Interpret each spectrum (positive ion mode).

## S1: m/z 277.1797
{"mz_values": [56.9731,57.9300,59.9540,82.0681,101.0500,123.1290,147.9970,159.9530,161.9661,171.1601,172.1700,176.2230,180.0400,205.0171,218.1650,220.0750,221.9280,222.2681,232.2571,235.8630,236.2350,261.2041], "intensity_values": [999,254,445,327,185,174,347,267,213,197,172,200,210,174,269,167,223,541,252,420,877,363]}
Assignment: Best ion formula, uncertain: C17H25O3+. Some main peaks are unassigned, so the spectrum may be mixed. It comes off at 2142 s.

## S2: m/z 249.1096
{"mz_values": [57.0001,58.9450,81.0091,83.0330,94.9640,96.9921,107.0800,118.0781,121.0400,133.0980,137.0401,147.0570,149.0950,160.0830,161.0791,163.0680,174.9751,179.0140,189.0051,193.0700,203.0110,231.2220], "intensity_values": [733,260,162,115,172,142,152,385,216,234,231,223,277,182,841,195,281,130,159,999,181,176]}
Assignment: Ion formula C12H18NaO4+; adduct and structure open. This ion alone may not settle the call. Some main peaks are unassigned, so the spectrum may be mixed. It comes off at 2143 s.

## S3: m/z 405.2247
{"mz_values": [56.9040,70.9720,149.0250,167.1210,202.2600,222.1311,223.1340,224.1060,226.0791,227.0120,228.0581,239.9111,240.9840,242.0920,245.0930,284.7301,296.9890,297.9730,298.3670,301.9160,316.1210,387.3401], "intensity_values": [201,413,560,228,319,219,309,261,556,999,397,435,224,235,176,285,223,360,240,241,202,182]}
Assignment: Best ion formula, uncertain: C21H34NaO6+. This ion alone may not settle the call. Some main peaks are unassigned, so the spectrum may be mixed. It comes off at 2143 s.

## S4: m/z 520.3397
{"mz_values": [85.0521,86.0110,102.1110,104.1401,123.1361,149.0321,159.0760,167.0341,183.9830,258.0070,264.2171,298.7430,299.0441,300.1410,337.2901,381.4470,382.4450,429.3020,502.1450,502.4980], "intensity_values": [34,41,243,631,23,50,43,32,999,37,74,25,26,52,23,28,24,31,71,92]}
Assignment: Best ion formula, uncertain: C26H51NO7P+. This scan alone may not settle the call. Some main peaks are unassigned, so the spectrum may be mixed. It comes off at 2144 s.

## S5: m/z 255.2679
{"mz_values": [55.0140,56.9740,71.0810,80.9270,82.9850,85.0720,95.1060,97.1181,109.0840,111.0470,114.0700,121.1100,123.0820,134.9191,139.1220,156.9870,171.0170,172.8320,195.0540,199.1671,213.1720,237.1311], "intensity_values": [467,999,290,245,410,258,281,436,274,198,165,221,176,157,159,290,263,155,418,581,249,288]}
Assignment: No confident formula. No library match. It comes off at 2144 s.

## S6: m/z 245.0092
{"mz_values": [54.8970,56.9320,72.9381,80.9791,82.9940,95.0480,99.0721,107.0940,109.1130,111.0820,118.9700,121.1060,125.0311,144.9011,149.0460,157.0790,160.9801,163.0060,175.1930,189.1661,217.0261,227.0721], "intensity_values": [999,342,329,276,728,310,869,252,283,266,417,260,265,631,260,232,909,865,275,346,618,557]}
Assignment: No confident formula. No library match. It comes off at 2145 s.

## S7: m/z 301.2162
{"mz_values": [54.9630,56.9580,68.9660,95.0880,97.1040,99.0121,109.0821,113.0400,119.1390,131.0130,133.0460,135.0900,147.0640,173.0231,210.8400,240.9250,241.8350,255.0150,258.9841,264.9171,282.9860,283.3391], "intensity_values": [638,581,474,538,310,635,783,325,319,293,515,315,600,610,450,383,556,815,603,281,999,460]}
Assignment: Best ion formula, uncertain: C20H29O2+. Some main peaks are unassigned, so the spectrum may be mixed. It comes off at 2146 s.

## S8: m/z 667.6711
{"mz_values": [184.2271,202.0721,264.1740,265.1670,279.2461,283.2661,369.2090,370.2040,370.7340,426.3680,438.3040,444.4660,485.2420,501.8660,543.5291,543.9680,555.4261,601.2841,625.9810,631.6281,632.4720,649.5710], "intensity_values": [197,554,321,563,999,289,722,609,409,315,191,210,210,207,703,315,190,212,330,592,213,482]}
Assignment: Best ion formula, uncertain: C42H87N2O3+. This ion alone may not settle the call. Some main peaks are unassigned, so the spectrum may be mixed. It comes off at 2147 s.

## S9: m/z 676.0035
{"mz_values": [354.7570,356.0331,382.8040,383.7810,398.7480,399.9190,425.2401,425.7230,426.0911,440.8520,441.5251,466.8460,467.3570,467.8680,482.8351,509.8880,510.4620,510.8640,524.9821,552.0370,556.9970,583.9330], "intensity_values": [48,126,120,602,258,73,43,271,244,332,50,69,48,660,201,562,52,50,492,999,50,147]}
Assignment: Reads as inorganic or metal-containing ion. Estimated probability 0.65. It comes off at 2147 s.

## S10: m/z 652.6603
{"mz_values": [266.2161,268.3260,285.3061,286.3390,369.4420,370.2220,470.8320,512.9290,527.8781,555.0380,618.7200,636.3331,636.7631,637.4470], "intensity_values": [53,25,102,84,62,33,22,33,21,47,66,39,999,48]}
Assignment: Ion formula C42H86NO3+; adduct and structure open. This scan alone may not settle the call. Some main peaks are unassigned, so the spectrum may be mixed. It comes off at 2148 s.

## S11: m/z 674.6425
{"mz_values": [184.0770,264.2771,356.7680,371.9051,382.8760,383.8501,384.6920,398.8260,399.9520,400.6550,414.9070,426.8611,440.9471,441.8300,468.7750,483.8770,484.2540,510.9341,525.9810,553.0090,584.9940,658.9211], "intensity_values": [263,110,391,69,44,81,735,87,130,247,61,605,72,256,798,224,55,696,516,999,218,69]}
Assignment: Reads as inorganic or metal-containing ion. Estimated probability 0.65. It comes off at 2149 s.

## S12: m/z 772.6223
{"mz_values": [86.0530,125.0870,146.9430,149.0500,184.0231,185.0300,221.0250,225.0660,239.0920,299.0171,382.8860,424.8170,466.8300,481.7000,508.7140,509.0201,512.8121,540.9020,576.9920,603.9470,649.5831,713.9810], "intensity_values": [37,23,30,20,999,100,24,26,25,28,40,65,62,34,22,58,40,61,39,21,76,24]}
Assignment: Best ion formula, uncertain: C44H87NO7P+. It comes off at 2149 s.

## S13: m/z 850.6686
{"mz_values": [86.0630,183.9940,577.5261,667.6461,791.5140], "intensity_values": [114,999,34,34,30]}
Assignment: Tentatively the lipid PC 42:3 (C50H94NO8P, [M+H-H2O]+). Estimated probability 0.57. It comes off at 2150 s.

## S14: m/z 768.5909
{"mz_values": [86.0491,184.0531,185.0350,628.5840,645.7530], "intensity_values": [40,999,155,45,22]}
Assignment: Best ion formula, uncertain: C44H83NO7P+. It comes off at 2151 s.

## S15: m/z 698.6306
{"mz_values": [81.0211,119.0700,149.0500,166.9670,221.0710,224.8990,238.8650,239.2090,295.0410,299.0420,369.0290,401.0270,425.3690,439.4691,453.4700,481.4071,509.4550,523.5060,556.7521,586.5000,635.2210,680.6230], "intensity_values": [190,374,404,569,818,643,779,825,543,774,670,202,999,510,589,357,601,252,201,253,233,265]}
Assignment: Best ion formula, uncertain: C42H84NO6+. It comes off at 2152 s.

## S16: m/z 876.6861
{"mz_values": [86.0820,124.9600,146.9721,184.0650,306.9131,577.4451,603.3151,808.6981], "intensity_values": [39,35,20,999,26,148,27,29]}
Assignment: Best ion formula, uncertain: C52H95NO7P+. This scan alone may not settle the call. Estimated probability 0.72. It comes off at 2153 s.

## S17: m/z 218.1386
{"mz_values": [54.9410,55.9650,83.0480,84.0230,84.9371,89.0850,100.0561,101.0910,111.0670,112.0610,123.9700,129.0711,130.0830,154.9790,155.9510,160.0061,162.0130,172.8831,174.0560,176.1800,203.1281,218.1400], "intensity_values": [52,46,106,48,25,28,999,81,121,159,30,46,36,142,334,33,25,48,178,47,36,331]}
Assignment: Best ion formula, uncertain: C10H20NO4+. Some main peaks are unassigned, so the spectrum may be mixed. It comes off at 2154 s.

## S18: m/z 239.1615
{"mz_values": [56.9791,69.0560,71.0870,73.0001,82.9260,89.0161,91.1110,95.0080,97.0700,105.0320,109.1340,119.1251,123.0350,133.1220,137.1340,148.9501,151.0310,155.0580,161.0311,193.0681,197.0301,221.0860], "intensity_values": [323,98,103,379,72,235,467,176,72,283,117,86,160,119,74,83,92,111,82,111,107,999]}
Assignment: No confident formula. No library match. It comes off at 2155 s.

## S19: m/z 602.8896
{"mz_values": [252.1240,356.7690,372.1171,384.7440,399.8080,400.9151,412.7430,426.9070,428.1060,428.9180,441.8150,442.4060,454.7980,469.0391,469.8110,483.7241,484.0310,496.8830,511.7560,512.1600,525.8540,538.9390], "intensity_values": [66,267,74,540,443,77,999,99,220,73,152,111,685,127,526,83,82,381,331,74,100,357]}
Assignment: Reads as inorganic or metal-containing ion. Estimated probability 0.65. It comes off at 2156 s.

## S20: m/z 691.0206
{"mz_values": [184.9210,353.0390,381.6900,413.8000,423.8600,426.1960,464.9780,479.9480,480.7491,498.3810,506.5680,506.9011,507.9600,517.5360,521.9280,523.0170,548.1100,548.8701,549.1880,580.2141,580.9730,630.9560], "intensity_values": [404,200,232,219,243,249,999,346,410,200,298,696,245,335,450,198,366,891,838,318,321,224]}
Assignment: Reads as inorganic or metal-containing ion. Estimated probability 0.65. It comes off at 2157 s.

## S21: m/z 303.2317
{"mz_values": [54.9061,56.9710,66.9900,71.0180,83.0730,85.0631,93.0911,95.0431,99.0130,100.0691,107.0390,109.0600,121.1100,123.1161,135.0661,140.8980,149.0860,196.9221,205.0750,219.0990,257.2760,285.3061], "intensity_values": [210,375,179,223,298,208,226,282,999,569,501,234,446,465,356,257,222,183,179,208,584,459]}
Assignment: Best ion formula, uncertain: C20H31O2+. Some main peaks are unassigned, so the spectrum may be mixed. It comes off at 2158 s.

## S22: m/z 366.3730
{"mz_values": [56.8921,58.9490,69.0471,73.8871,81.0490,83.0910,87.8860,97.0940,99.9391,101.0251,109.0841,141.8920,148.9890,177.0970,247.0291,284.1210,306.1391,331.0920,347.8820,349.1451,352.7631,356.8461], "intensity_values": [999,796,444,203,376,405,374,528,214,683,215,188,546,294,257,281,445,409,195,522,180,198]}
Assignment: No confident formula. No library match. It comes off at 2160 s.

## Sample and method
Source: Homo sapiens
Acquired on: Orbitrap Eclipse
Preparation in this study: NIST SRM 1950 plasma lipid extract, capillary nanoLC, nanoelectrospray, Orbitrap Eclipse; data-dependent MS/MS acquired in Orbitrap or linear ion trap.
Method: MS/MS in quadrupole linear ion trap
Material: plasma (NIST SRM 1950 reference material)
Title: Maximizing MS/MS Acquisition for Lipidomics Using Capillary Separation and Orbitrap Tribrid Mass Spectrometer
